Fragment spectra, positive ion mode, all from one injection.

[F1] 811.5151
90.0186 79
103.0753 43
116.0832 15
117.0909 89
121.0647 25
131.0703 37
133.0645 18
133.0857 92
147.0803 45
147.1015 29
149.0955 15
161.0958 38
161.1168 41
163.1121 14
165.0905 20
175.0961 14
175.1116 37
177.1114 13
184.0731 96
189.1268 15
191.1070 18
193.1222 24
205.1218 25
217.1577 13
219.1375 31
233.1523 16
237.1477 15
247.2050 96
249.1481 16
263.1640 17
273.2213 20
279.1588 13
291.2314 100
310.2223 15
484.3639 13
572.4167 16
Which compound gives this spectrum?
Low-mass fragments fit 163.1121 C11H15O+, 147.1015 C7H15O3+, 133.0857 C6H13O3+, 131.0703 C6H11O3+, 121.0647 C8H9O+, 117.0909 C6H13O2+, 103.0753 C5H11O2+. Often a marker: 133.0857 (polyethylene glycol unit); isomers are possible. No formula scored well. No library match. RT 15.9 min.

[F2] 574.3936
93.0694 2
117.0546 5 C5H9O3+
121.0647 42 C8H9O+
131.0702 3
133.0857 83 C6H13O3+
135.0798 2
147.0802 17 C10H11O+
149.0961 5 C10H13O+
161.0806 5 C7H13O4+
163.1114 5 C11H15O+
165.0908 60 C10H13O2+
167.1065 4
167.9792 3
177.1118 18 C8H17O4+
184.0731 12 C9H12O4+•
185.0763 4
186.0777 2
191.1066 6 C12H15O2+
193.1221 2
205.1068 11 C9H17O5+
209.1169 28 C12H17O3+
211.1333 2
221.1390 2
247.2051 59 C17H27O+
271.1543 3
273.2209 6 C19H29O+
289.2532 2
291.2313 100 C19H31O2+
315.1791 4 C16H27O6+
335.2567 6 C21H35O3+
359.2041 4
403.2311 20 C20H35O8+
463.2208 14
528.2464 9
529.3716 4
574.3940 5 C30H56NO9+ (precursor)
Best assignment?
Tentatively CCCCCCCCCc1ccc(OCCOCCOCCOCCOCCOCCOCCC(=O)O)cc1 (C30H52O9, [M+NH4]+). RT 16.0 min.
Chance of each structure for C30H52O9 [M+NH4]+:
- CCCCCCCCCc1ccc(OCCOCCOCCOCCOCCOCCOCCC(=O)O)cc1: 0.56
- CCCCCCCCCc1ccc(OCCOCCOCCOCCOCCOCCOCC(=O)OC)cc1: 0.04
- not listed: 0.40

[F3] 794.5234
175.0383 6 C10H7O3+
183.9956 12
191.0569 4
193.0642 3
205.0547 9
219.1257 4
235.0747 14 C16H11O2+
247.1779 14
249.0546 36 C16H9O3+
255.1259 8
261.1130 4
273.1563 5
279.1120 10
289.2726 3
291.1830 53 C17H25NO3+•
293.1266 11 C15H19NO5+•
299.1287 7 C18H19O4+
305.1946 10 C15H29O6+
317.2315 8 C17H33O5+
323.1772 4
335.2298 31
337.1495 6 C14H25O9+
343.2455 4
349.2299 4
379.3138 3
381.1827 5 C27H25O2+
423.2866 4
425.2468 5 C30H33O2+
469.2980 6 C22H45O10+
651.4664 10 C34H67O11+
653.6019 30
689.4610 3
734.5143 9
759.3674 5
776.5054 9
777.5273 100
What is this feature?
Ion formula C40H76NO14+; adduct and structure open. This scan alone may not settle the call. RT 16.0 min.

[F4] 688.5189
97.1011 6 C7H13+
111.1171 4 C8H15+
116.8993 2
117.0910 14 C6H13O2+
131.0693 4
133.0857 100 C6H13O3+
177.1118 23 C8H17O4+
221.1377 3
224.0994 2
225.8456 2
257.2493 4
267.1161 2
284.1378 3
292.7039 2
309.3606 2
354.0639 2
393.7633 2
449.1149 2
What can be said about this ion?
Tentatively CCCCCCCCCCCCOCCOCCOCCOCCOCCOCCOCCOCCOCCOCCOCCO or a related isomer (C34H70O12, [M+NH4]+). RT 16.0 min.
Chance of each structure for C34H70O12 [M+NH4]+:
- CCCCCCCCCCCCOCCOCCOCCOCCOCCOCCOCCOCCOCCOCCOCCO: 0.68
- not listed: 0.32

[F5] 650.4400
103.0389 100 C4H7O3+
104.0422 17
105.0429 4
121.0646 6 C8H9O+
122.0680 3
131.0701 1
133.0857 5
134.0894 1
147.0649 9 C6H11O4+
147.0802 4 C10H11O+
148.0684 2
148.0835 2
149.0955 1
163.1117 1
165.0909 7 C10H13O2+
166.0941 4
191.0929 1
191.1056 2
209.1166 2
235.1175 3
236.1199 1
247.2052 9 C17H27O+
248.2087 10
249.2119 2
291.2314 12 C19H31O2+
292.2347 15
293.2375 5
Identity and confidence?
Best ion formula, uncertain: C40H60NO6+. This scan alone may not settle the call. RT 16.1 min.

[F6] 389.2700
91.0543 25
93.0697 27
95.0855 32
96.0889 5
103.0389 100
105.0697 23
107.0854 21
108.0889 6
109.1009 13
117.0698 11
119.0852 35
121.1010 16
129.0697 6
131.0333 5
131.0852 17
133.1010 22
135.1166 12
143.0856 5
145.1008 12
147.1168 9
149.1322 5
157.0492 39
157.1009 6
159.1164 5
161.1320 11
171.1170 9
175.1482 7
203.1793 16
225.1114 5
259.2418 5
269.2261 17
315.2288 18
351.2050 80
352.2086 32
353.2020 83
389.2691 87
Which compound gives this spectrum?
Low-mass fragments fit 171.1170 C13H15+, 161.1320 C12H17+, 157.1009 C12H13+, 149.1322 C11H17+, 147.1168 C11H15+, 145.1008 C11H13+, 143.0856 C11H11+, 135.1166 C10H15+, 133.1010 C10H13+, 131.0852 C10H11+, 129.0697 C10H9+, 121.1010 C9H13+, 119.0852 C9H11+, 117.0698 C9H9+, 109.1009 C8H13+, 107.0854 C8H11+, 105.0697 C8H9+, 103.0389 C4H7O3+, 95.0855 C7H11+, 93.0697 C7H9+, 91.0543 C7H7+. Often a marker: 91.0543 (benzyl or tropylium); isomers are possible. No formula scored well. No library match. RT 16.1 min.

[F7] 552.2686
91.0543 3
93.0698 2
95.0854 3
103.0389 25 C4H7O3+
105.0698 3
107.0855 2
109.1009 2
117.0697 1
119.0854 6 C9H11+
120.9660 100
121.1010 2
123.1166 1
131.0852 2
133.1008 4 C10H13+
145.1012 2
145.9975 4 C2H6NNaO3P+
147.1161 2
157.0493 8 C7H9O4+
157.1010 2
161.1323 1
164.0080 61 C2H8NNaO4P+
171.1164 2
176.9921 7 C3H7NaO5P+
203.1791 5 C15H23+
204.9867 2
222.9973 8 C4H9NaO7P+
225.1123 1
269.2256 2
389.2668 7
411.2496 56 C24H36NaO4+
429.2615 2
440.2040 1
463.2213 28 C23H37NaO6P+ (C3H7NO2 lost)
509.2258 4 C24H39NaO8P+ (C2H5N lost)
What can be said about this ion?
Likely formula C26H44NO8P ([M+Na]+, ion C26H44NNaO8P+). Likely class: Glycerophospholipids. RT 16.1 min.
Chance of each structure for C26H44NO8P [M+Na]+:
- CCCCCC=CCC=CCC=CCC=CCCCC(=O)OC(COC=O)COP(=O)(O)OCCN (in silico): 0.14
- CCCCCC=CCC=CCC=CCC=CCCCC(=O)OCC(COP(=O)(O)OCCN)OC=O (in silico): 0.06
- not listed: 0.80

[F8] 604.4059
93.0700 1
103.0389 100 C4H7O3+
121.0647 22 C8H9O+
131.0700 3
133.0857 43 C6H13O3+
135.0804 2
147.0648 9 C6H11O4+
147.0802 8 C10H11O+
149.0960 3
163.1115 3
165.0908 26 C10H13O2+
167.1067 2
175.0972 1
177.1120 9 C8H17O4+
191.1057 4
193.1223 2
207.1378 2
209.1169 10 C12H17O3+
211.1321 2
221.1400 1
235.1177 4
247.2052 16 C17H27O+
259.1696 1
261.2210 17 C18H29O+
287.2369 2
291.2313 23 C19H31O2+
303.2657 1
305.2469 29 C20H33O2+
306.2492 1
315.1758 1
349.2735 2
447.2565 2
Annotation?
Likely formula C31H54O10 ([M+NH4]+, ion C31H58NO10+). RT 16.1 min.
Chance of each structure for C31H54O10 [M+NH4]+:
- CCCCCCCCCc1ccc(OCCOCCOCCOCCOCCOCCOCCOCC(=O)O)cc1: 0.51
- CCC(C)CCC(CC)c1ccc(OCCOCCOCCOCCOCCOCCOCCOCC(=O)O)cc1: 0.06
- not listed: 0.43

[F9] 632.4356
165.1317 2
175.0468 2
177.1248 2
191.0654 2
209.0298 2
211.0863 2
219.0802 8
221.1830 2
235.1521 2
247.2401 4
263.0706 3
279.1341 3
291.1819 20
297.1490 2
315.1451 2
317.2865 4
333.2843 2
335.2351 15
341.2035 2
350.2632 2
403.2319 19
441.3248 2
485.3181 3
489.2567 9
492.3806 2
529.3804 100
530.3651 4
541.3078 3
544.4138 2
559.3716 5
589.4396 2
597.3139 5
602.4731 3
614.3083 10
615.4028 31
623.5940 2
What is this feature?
Best ion formula, uncertain: C33H62NO10+. This scan alone may not settle the call. RT 16.1 min.

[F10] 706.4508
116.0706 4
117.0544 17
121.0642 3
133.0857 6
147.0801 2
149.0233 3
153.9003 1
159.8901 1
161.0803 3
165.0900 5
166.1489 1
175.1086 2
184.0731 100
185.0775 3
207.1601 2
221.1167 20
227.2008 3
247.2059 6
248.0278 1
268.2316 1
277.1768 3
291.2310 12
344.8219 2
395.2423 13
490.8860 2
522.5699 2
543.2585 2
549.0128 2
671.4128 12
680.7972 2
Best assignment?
Losses from the precursor: H2O + NH3 to 671.4128. Formula candidates: C39H64NO10+ (86% of fragment height). Assuming C39H64NO10+: fragment formulas: 671.4128 C39H59O9+, 395.2423 C22H35O6+, 291.2310 C19H31O2+, 247.2059 C17H27O+, 221.1167 C13H17O3+, 165.0900 C10H13O2+, 117.0544 C5H9O3+. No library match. RT 16.1 min.

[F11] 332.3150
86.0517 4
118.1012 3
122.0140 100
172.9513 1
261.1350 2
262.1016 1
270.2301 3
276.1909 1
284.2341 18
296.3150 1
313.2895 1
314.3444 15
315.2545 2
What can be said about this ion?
Ion formula C19H42NO3+; adduct and structure open. This scan alone may not settle the call. RT 16.2 min.

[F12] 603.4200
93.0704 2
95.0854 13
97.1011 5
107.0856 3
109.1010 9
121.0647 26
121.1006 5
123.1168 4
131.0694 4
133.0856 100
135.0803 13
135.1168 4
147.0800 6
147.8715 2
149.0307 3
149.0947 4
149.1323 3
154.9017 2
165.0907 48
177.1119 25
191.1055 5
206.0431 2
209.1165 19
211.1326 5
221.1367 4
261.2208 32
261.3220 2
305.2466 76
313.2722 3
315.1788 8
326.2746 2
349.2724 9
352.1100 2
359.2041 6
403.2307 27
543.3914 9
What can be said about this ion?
Low-mass fragments fit 135.0803 C9H11O+, 121.0647 C8H9O+, 109.1010 C8H13+, 97.1011 C7H13+, 95.0854 C7H11+. Formula candidates: C31H59N2O9+ (93% of fragment height). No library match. RT 16.2 min.

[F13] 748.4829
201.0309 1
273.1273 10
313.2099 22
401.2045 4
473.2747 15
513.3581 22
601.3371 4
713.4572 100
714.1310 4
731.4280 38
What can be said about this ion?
Best ion formula, uncertain: C38H70NO13+. This scan alone may not settle the call. Much of the strong signal is not assigned to this ion. RT 16.2 min.

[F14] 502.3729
91.0542 2
93.0698 4
95.0855 4 C7H11+
105.0698 4
107.0849 2
109.1006 3
119.0853 6 C9H11+
121.0647 61 C8H9O+
121.1007 3
129.0547 5 C6H9O3+
131.0857 3
133.0857 100
135.0800 5 C9H11O+
147.0801 15 C10H11O+
147.1161 3
149.0962 6 C10H13O+
161.1329 2
163.1115 6 C11H15O+
165.0908 85 C10H13O2+
167.1067 3
177.1119 23
191.1060 4
203.1788 9 C15H23+
209.1168 30 C12H17O3+
227.1253 2
229.1914 2
247.2052 35 C17H27O+
269.2259 4 C20H29+
271.1536 6 C14H23O5+
273.2212 4
291.2313 66
315.1815 5
335.2531 2
359.2057 32 C18H31O7+
361.2727 31
485.3438 3
Best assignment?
Tentatively CCCCCCCCCc1ccc(OCCOCCOCCOCCOCCOCCO)cc1 or a related isomer (C27H48O7, [M+NH4]+). Likely class: Benzene and substituted derivatives. RT 16.2 min.
Chance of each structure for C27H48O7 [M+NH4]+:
- CCCCCCCCCc1ccc(OCCOCCOCCOCCOCCOCCO)cc1: 0.37
- CCCCCCC(C)(C)c1ccc(OCCOCCOCCOCCOCCOCCO)cc1: 0.29
- CCC(C)CCC(CC)c1ccc(OCCOCCOCCOCCOCCOCCO)cc1: 0.04
- not listed: 0.30

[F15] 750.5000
205.0559 2
235.0497 2
247.1497 3
249.0730 7
255.1262 2
273.1182 5
274.1237 4
275.1434 2
279.0948 2
291.1868 10
293.1349 3
305.1898 2
313.1934 8 C24H25+
314.2091 8
315.1924 5 C15H27N2O5+
335.2076 5
364.2554 4 C15H34N5O5+
387.2858 3
390.2509 4
392.2596 2
402.1948 2
403.1978 2
473.2710 3
474.2909 6 C21H40N5O7+
475.2883 8 C24H43O9+
513.3644 3
514.3539 7 C31H48NO5+
515.3466 12 C30H47N2O5+
603.4304 3
607.3323 4
713.4781 2
714.6702 4
715.4613 100 C39H63N4O8+ (H2O + NH3 lost)
716.1387 4
732.6324 6
733.4739 56 C39H65N4O9+ (NH3 lost)
Annotation?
Best ion formula, uncertain: C39H68N5O9+. RT 16.3 min.

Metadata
Source: Homo sapiens
Acquired on: LTQ Orbitrap Velos
Preparation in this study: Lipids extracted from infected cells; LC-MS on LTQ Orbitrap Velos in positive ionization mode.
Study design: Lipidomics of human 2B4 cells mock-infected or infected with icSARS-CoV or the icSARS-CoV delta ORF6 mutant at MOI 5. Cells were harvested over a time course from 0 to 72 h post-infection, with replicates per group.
Material: cells
Time: 48 h post-infection
Dose: MOI 5
Treatment: icSARS-CoV delta ORF6 mutant infection
Strain: 2B4
Method: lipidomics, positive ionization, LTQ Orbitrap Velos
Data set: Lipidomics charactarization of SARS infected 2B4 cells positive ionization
